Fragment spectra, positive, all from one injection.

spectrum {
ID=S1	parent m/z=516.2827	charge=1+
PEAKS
85.0287, 38
93.0701, 43 "C7H9+"
95.0495, 45 "C6H7O+"
95.0856, 79 "C7H11+"
97.0650, 146 "C6H9O+"
99.0442, 110 "C5H7O2+"
107.0858, 44 "C8H11+"
109.0650, 55 "C7H9O+"
109.1017, 42 "C8H13+"
111.0444, 48 "C6H7O2+"
111.0809, 56 "C7H11O+"
113.0601, 45 "C6H9O2+"
115.0756, 45 "C6H11O2+"
121.1013, 51 "C9H13+"
122.1044, 37
123.0445, 778 "C7H7O2+"
123.0807, 174
124.0478, 55
137.0965, 46 "C9H13O+"
139.0760, 37
141.0188, 40
147.0443, 87 "C9H7O2+"
149.0967, 42 "C10H13O+"
163.0752, 59 "C10H11O2+"
181.0834, 57
277.2151, 49
305.2114, 999 "C19H29O3+"
306.2149, 220
323.2221, 414 "C19H31O4+"
324.2252, 100
329.2108, 53
330.2148, 58
335.1572, 39
381.2062, 77 "C24H29O4+"
420.9412, 43
454.6546, 38
}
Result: C25H42NO10+; most likely C25H38O10 as [M+NH4]+. No structure assigned. Estimated probability 0.78. RT 4.2 min.

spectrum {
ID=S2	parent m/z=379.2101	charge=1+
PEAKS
55.0548, 176 "C4H7+"
57.0340, 339 "C3H5O+"
59.0497, 194 "C3H7O+"
67.0547, 133 "C5H7+"
69.0339, 147 "C4H5O+"
69.0703, 170 "C5H9+"
71.0495, 191 "C4H7O+"
73.0651, 120 "C4H9O+"
81.0701, 157 "C6H9+"
93.0700, 167 "C7H9+"
95.0856, 217 "C7H11+"
97.0649, 662 "C6H9O+"
99.0442, 568 "C5H7O2+"
99.0805, 139 "C6H11O+"
101.0600, 314 "C5H9O2+"
107.0856, 106 "C8H11+"
109.0648, 115 "C7H9O+"
109.1015, 119 "C8H13+"
111.0054, 135 "C3H4NaO3+"
111.0806, 394 "C7H11O+"
113.0599, 280 "C6H9O2+"
115.0757, 202 "C6H11O2+"
121.1015, 151 "C9H13+"
123.0421, 173 "C5H8NaO2+"
123.0807, 302
137.0579, 96 "C6H10NaO2+"
137.0965, 103 "C9H13O+"
139.1122, 92 "C9H15O+"
193.0838, 348 "C9H14NaO3+"
251.1256, 276 "C12H20NaO4+"
273.1829, 219 "C16H26NaO2+"
291.1931, 679 "C16H28NaO3+ (loss of C3H4O3)"
292.1969, 100
317.2084, 163 "C18H30NaO3+ (loss of CH2O3)"
361.1988, 159 "C19H30NaO5+ (loss of H2O)"
379.2094, 999 "C19H32NaO6+ (precursor)"
}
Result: Ion formula probably C19H32NaO6+. This ion alone may not settle the call. Estimated probability 0.66. RT 4.0 min.

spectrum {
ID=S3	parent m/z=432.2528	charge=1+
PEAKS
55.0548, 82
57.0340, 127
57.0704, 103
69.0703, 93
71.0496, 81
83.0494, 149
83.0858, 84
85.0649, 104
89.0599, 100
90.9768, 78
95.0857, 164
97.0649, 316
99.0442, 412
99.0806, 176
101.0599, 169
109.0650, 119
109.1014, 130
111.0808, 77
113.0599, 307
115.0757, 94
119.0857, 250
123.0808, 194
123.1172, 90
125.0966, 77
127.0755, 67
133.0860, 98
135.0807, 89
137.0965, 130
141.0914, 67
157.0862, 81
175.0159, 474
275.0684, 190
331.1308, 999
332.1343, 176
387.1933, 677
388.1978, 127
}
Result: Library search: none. No confident formula. Small ions: 157.0862 C8H13O3+, 141.0914 C8H13O2+, 137.0965 C9H13O+, 135.0807 C9H11O+, 133.0860 C6H13O3+, 127.0755 C7H11O2+, 125.0966 C8H13O+, 123.1172 C9H15+, 119.0857 C9H11+, 115.0757 C6H11O2+, 113.0599 C6H9O2+, 111.0808 C7H11O+, 109.1014 C8H13+, 109.0650 C7H9O+, 101.0599 C5H9O2+, 99.0806 C6H11O+, 99.0442 C5H7O2+, 97.0649 C6H9O+, 95.0857 C7H11+, 89.0599 C4H9O2+, 85.0649 C5H9O+, 83.0858 C6H11+, 83.0494 C5H7O+, 71.0496 C4H7O+, 69.0703 C5H9+, 57.0704 C4H9+, 57.0340 C3H5O+, 55.0548 C4H7+. RT 4.7 min.

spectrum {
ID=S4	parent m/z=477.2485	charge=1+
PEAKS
55.0548, 79 "C4H7+"
69.0703, 85 "C5H9+"
71.0495, 66 "C4H7O+"
74.0968, 57
81.0702, 83 "C6H9+"
83.0858, 72 "C6H11+"
85.0286, 125 "C4H5O2+"
91.8897, 87
93.0701, 77 "C7H9+"
95.0857, 156 "C7H11+"
97.0649, 337 "C6H9O+"
99.0441, 234 "C5H7O2+"
101.0598, 140 "C5H9O2+"
107.0855, 72 "C8H11+"
109.0651, 81 "C7H9O+"
109.1014, 186 "C8H13+"
111.0807, 94 "C7H11O+"
113.0235, 55 "C5H5O3+"
113.0599, 153 "C6H9O2+"
115.0756, 138 "C6H11O2+"
121.1015, 111 "C9H13+"
123.0808, 229
123.1171, 72 "C9H15+"
133.1015, 146 "C10H13+"
139.1123, 63 "C9H15O+"
147.1174, 137 "C11H15+"
155.1066, 61 "C9H15O2+"
159.1171, 57 "C12H15+"
173.1328, 153 "C13H17+"
193.1228, 158 "C12H17O2+"
199.1487, 149 "C15H19+"
255.2110, 999 "C19H27+"
256.2139, 234
283.2060, 130 "C20H27O+"
301.2165, 840 "C20H29O2+"
302.2194, 162
}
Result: Ion formula probably C26H37O8+. Estimated probability 0.59. RT 4.0 min.

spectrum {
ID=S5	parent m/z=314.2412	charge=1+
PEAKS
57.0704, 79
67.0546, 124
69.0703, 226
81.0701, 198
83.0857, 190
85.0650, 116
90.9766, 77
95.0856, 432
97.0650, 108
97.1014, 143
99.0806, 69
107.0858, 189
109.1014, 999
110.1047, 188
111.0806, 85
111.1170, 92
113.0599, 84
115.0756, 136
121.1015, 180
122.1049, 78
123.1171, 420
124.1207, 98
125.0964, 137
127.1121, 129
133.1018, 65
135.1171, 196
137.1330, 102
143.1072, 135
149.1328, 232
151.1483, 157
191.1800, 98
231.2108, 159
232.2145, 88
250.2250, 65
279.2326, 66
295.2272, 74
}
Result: Ion formula probably C18H33O4+. The selected precursor is its M+1 isotope peak. Estimated probability 0.76. RT 4.8 min.

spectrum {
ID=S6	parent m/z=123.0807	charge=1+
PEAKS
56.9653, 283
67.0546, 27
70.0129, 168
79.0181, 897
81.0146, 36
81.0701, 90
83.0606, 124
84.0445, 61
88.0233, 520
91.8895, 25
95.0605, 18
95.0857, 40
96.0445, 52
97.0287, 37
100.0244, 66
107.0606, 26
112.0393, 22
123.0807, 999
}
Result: C8H11O+; most likely C8H10O as [M+H]+. No structure assigned. RT 4.9 min.

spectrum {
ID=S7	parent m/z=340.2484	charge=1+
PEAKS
55.0549, 53 "C4H7+"
60.0813, 147 "C3H10N+"
67.0546, 60 "C5H7+"
69.0704, 53 "C5H9+"
81.0702, 150 "C6H9+"
85.0286, 999 "C4H5O2+"
90.9767, 108
95.0856, 197 "C7H11+"
97.0650, 245 "C6H9O+"
99.0442, 66 "C5H7O2+"
101.0598, 51 "C5H9O2+"
107.0858, 114 "C8H11+"
109.0651, 102 "C7H9O+"
109.1015, 136 "C8H13+"
111.0444, 97 "C6H7O2+"
111.0807, 115 "C7H11O+"
113.0599, 154 "C6H9O2+"
119.0859, 150 "C9H11+"
121.1015, 109 "C9H13+"
123.0421, 100
123.0809, 324
123.1175, 65 "C9H15+"
125.0602, 54 "C7H9O2+"
137.0580, 56
137.0967, 108 "C9H13O+"
139.0759, 81 "C8H11O2+"
139.1125, 75 "C9H15O+"
147.1176, 51 "C11H15+"
149.0966, 65 "C10H13O+"
153.0914, 57 "C9H13O2+"
161.1327, 80 "C12H17+"
165.0913, 66 "C10H13O2+"
179.1068, 71 "C11H15O2+"
209.1184, 61 "C12H17O3+"
307.1901, 71
340.2487, 405 "C19H34NO4+ (precursor)"
}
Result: A weak lead: CAR 12:2, C19H33NO4, [M+H]+. Estimated probability 0.54. RT 4.1 min.

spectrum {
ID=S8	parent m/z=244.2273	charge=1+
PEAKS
55.0547, 90 "C4H7+"
67.0546, 170 "C5H7+"
69.0702, 388 "C5H9+"
81.0701, 235 "C6H9+"
83.0857, 256 "C6H11+"
85.0649, 150 "C5H9O+"
90.9768, 89
91.8884, 92
93.0700, 88 "C7H9+"
95.0856, 482 "C7H11+"
97.1013, 93 "C7H13+"
99.0806, 142 "C6H11O+"
101.0599, 89 "C5H9O2+"
107.0856, 149 "C8H11+"
107.9670, 246
109.0651, 123 "C7H9O+"
109.1014, 647 "C8H13+"
111.0442, 90
111.0805, 99 "C7H11O+"
121.1015, 410 "C9H13+"
123.1171, 264 "C9H15+"
135.1172, 283
139.1121, 106
149.1331, 304 "C11H17+ (loss of C3H13NO2)"
151.1483, 708 "C11H19+ (loss of C3H11NO2)"
153.1277, 112
163.1481, 117 "C12H19+ (loss of C2H11NO2)"
169.0861, 99
180.1749, 253 "C12H22N+ (loss of C2H8O2)"
191.1798, 817 "C14H23+ (loss of 2 H2O + NH3)"
192.1837, 103
208.1698, 102
226.1802, 999
227.1836, 140
227.2006, 763 "C14H27O2+ (loss of NH3)"
228.2039, 160
}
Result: The ion is C14H30NO2+. Estimated probability 0.97. RT 4.8 min.

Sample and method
Organism: Mus musculus
Acquired on: Q Exactive
Material: feces
Treatment: mono-colonized with Bacteroides salanitronis
Title: Mono-Colonized GF Reporter Mice
Tags: Germ-free, Mouse
